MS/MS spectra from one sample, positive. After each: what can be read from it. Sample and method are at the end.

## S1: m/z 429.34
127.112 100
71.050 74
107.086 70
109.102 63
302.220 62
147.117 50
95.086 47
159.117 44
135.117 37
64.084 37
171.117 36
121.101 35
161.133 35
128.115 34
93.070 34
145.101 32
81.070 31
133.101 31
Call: Fragments with one fitting formula: 159.117 C12H15+, 147.117 C11H15+, 135.117 C10H15+, 127.112 C8H15O+, 109.102 C8H13+, 107.086 C8H11+, 95.086 C7H11+, 71.050 C4H7O+. No formula scored well. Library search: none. tR 5.4 min.

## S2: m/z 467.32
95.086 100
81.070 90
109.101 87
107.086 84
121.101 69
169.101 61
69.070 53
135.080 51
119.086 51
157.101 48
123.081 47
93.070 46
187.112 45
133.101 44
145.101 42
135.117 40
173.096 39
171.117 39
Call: Fragments with one fitting formula: 169.101 C13H13+, 123.081 C8H11O+, 119.086 C9H11+, 109.101 C8H13+, 107.086 C8H11+, 95.086 C7H11+, 81.070 C6H9+, 69.070 C5H9+. No formula scored well. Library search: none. tR 5.2 min.

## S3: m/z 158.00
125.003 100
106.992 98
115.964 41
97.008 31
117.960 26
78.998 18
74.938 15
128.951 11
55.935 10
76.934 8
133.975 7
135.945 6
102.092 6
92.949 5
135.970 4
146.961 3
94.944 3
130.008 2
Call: Reads as inorganic or metal-containing ion. This scan alone may not settle the call. tR 5.3 min.

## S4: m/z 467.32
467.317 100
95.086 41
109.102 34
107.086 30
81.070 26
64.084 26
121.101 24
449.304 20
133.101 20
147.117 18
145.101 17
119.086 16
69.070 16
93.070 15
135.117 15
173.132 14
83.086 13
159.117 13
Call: Fragments with one fitting formula: 147.117 C11H15+, 145.101 C11H13+, 119.086 C9H11+, 109.102 C8H13+, 107.086 C8H11+, 95.086 C7H11+, 81.070 C6H9+, 69.070 C5H9+. No formula scored well. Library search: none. tR 5.3 min.

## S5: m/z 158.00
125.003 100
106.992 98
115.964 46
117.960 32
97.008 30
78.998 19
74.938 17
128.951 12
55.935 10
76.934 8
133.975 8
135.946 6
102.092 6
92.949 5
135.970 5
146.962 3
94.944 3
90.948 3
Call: Reads as inorganic or metal-containing ion. This scan alone may not settle the call. tR 5.4 min.

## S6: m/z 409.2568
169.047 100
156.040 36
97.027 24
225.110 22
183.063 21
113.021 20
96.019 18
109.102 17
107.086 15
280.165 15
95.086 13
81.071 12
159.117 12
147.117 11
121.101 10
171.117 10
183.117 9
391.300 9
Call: Fragments with one fitting formula: 171.117 C13H15+, 159.117 C12H15+, 147.117 C11H15+, 109.102 C8H13+, 107.086 C8H11+, 95.086 C7H11+, 81.071 C6H9+. No formula scored well. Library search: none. tR 5.4 min.

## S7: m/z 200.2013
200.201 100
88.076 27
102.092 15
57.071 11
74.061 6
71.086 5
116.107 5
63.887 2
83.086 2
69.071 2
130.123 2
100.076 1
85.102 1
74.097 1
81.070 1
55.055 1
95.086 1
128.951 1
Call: Fragments with one fitting formula: 130.123 C7H16NO+, 116.107 C6H14NO+, 102.092 C5H12NO+, 88.076 C4H10NO+, 83.086 C6H11+, 74.061 C3H8NO+, 71.086 C5H11+, 69.071 C5H9+. No formula scored well. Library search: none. tR 5.4 min.

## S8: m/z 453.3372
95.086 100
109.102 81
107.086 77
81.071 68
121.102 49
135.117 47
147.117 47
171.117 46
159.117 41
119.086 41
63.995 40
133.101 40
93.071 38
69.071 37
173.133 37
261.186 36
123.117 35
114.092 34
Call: Fragments with one fitting formula: 171.117 C13H15+, 159.117 C12H15+, 147.117 C11H15+, 135.117 C10H15+, 109.102 C8H13+, 107.086 C8H11+, 95.086 C7H11+, 81.071 C6H9+. No formula scored well. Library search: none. tR 5.4 min.

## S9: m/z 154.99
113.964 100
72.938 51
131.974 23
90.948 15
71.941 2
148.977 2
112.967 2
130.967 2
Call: Reads as inorganic or metal-containing ion. tR 5.2 min.

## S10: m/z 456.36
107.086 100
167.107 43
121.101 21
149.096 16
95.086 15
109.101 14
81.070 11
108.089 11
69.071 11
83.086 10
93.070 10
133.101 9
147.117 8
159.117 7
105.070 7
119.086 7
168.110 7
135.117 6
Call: Fragments with one fitting formula: 149.096 C10H13O+, 109.101 C8H13+, 107.086 C8H11+, 95.086 C7H11+, 93.070 C7H9+, 83.086 C6H11+, 81.070 C6H9+, 69.071 C5H9+. No formula scored well. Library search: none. tR 5.3 min.

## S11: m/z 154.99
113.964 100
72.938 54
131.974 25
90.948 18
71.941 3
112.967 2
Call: Reads as inorganic or metal-containing ion. tR 5.2 min.

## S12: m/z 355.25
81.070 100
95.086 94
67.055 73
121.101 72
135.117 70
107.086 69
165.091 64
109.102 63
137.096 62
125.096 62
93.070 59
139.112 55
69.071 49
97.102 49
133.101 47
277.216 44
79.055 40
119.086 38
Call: Fragments with one fitting formula: 137.096 C9H13O+, 135.117 C10H15+, 125.096 C8H13O+, 109.102 C8H13+, 107.086 C8H11+, 95.086 C7H11+, 81.070 C6H9+, 67.055 C5H7+. No formula scored well. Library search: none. tR 5.2 min.

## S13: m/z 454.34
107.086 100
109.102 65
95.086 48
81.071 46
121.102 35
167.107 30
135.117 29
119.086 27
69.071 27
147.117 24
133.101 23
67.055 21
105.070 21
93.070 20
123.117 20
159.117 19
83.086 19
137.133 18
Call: The ion is C30H45O3+. The selected precursor is its M+1 isotope peak. tR 5.4 min.

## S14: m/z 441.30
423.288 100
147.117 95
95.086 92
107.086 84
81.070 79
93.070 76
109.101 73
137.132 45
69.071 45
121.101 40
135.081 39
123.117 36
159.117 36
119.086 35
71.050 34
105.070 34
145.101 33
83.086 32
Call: Fragments with one fitting formula: 147.117 C11H15+, 137.132 C10H17+, 109.101 C8H13+, 107.086 C8H11+, 95.086 C7H11+, 93.070 C7H9+, 81.070 C6H9+, 69.071 C5H9+. No formula scored well. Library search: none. tR 5.2 min.

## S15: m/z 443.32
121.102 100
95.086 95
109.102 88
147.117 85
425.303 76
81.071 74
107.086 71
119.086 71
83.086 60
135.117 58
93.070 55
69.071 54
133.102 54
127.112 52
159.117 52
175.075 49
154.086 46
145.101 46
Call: Fragments with one fitting formula: 147.117 C11H15+, 135.117 C10H15+, 119.086 C9H11+, 109.102 C8H13+, 107.086 C8H11+, 95.086 C7H11+, 83.086 C6H11+, 81.071 C6H9+. No formula scored well. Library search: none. tR 5.4 min.

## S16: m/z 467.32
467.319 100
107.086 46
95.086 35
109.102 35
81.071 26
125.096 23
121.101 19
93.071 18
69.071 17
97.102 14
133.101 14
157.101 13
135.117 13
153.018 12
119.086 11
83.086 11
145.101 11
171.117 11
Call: Fragments with one fitting formula: 125.096 C8H13O+, 109.102 C8H13+, 107.086 C8H11+, 97.102 C7H13+, 95.086 C7H11+, 93.071 C7H9+, 81.071 C6H9+, 69.071 C5H9+. No formula scored well. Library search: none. tR 5.4 min.

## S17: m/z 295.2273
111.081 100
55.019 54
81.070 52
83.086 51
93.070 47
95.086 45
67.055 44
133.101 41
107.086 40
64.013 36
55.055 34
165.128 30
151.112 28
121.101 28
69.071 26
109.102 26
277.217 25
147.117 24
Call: Fragments with one fitting formula: 165.128 C11H17O+, 111.081 C7H11O+, 107.086 C8H11+, 95.086 C7H11+, 93.070 C7H9+, 83.086 C6H11+, 81.070 C6H9+, 67.055 C5H7+. No formula scored well. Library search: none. tR 5.3 min.

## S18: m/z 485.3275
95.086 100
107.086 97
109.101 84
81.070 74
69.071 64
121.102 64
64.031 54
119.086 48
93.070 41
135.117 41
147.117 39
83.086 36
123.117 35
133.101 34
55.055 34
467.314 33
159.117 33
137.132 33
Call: Fragments with one fitting formula: 135.117 C10H15+, 119.086 C9H11+, 109.101 C8H13+, 107.086 C8H11+, 95.086 C7H11+, 93.070 C7H9+, 81.070 C6H9+, 69.071 C5H9+. No formula scored well. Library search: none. tR 5.3 min.

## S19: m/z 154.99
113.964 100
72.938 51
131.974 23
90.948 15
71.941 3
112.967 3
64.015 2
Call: Reads as inorganic or metal-containing ion. tR 5.3 min.

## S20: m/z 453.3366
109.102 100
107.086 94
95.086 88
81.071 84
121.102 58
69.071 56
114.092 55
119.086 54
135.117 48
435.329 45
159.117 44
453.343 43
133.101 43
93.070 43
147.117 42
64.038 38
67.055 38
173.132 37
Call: Fragments with one fitting formula: 135.117 C10H15+, 119.086 C9H11+, 114.092 C6H12NO+, 109.102 C8H13+, 107.086 C8H11+, 95.086 C7H11+, 81.071 C6H9+, 69.071 C5H9+. No formula scored well. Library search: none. tR 5.2 min.

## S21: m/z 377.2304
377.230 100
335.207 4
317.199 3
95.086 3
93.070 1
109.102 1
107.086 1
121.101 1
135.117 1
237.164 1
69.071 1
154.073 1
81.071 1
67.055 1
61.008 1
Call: Fragments with one fitting formula: 135.117 C10H15+, 109.102 C8H13+, 107.086 C8H11+, 95.086 C7H11+, 93.070 C7H9+, 81.071 C6H9+, 69.071 C5H9+, 67.055 C5H7+. No formula scored well. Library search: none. tR 5.2 min.

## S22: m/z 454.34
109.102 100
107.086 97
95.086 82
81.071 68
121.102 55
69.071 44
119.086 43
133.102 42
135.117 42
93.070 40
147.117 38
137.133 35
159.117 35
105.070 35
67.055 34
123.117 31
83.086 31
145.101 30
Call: Likely formula C30H46O4 ([M+H-H2O]+, ion C30H45O3+). The selected precursor is its M+1 isotope peak. tR 5.2 min.

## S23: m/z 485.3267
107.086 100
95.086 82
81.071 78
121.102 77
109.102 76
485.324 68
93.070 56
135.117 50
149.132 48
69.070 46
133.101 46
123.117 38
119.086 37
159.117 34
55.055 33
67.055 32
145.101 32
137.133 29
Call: Fragments with one fitting formula: 149.132 C11H17+, 135.117 C10H15+, 109.102 C8H13+, 107.086 C8H11+, 95.086 C7H11+, 93.070 C7H9+, 81.071 C6H9+, 69.070 C5H9+. No formula scored well. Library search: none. tR 5.2 min.

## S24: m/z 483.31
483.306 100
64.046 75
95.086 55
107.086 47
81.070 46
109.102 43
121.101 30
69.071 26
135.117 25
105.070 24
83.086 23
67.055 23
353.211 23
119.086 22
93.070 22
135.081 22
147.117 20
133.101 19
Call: Fragments with one fitting formula: 135.117 C10H15+, 109.102 C8H13+, 107.086 C8H11+, 105.070 C8H9+, 95.086 C7H11+, 83.086 C6H11+, 81.070 C6H9+, 69.071 C5H9+. No formula scored well. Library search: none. tR 5.2 min.

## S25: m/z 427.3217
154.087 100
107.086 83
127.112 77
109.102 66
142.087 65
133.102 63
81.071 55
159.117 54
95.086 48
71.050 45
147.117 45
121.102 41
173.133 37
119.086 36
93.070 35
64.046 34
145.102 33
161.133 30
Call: Fragments with one fitting formula: 159.117 C12H15+, 154.087 C8H12NO2+, 142.087 C7H12NO2+, 127.112 C8H15O+, 109.102 C8H13+, 107.086 C8H11+, 95.086 C7H11+, 81.071 C6H9+. No formula scored well. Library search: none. tR 5.4 min.

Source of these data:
Source: Euphorbiaceae
Instrument: Q-Exactive Plus
Preparation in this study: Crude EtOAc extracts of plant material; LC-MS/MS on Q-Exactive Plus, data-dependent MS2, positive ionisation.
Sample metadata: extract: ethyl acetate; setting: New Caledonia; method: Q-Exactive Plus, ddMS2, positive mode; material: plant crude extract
Study: New Caledonian Euphorbiaceae part2
